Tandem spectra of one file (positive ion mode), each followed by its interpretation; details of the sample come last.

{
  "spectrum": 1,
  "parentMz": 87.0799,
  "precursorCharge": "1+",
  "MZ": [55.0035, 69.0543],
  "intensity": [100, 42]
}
Best ion formula, uncertain: C5H11O+. A better scan would help confirm this. Some main peaks are unassigned, so the spectrum may be mixed. Eluted at 824 s.

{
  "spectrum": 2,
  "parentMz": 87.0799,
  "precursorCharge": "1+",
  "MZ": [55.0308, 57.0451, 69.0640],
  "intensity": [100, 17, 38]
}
Ion formula C5H11O+; adduct and structure open. A better scan would help confirm this. Some main peaks are unassigned, so the spectrum may be mixed. Eluted at 825 s.

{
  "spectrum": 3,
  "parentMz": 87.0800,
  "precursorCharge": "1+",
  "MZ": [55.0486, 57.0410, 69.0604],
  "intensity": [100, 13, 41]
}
Ion formula C5H11O+; adduct and structure open. A better scan would help confirm this. Some main peaks are unassigned, so the spectrum may be mixed. Eluted at 826 s.

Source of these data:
Organism: Homo sapiens
Mass spectrometer: LTQ Orbitrap Velos (Thermo Scientific)
Study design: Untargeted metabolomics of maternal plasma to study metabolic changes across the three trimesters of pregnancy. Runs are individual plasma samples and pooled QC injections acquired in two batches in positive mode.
Material: maternal plasma
Dataset: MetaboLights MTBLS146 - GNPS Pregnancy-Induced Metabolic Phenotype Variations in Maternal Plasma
Keywords: Homo sapiens
Accession: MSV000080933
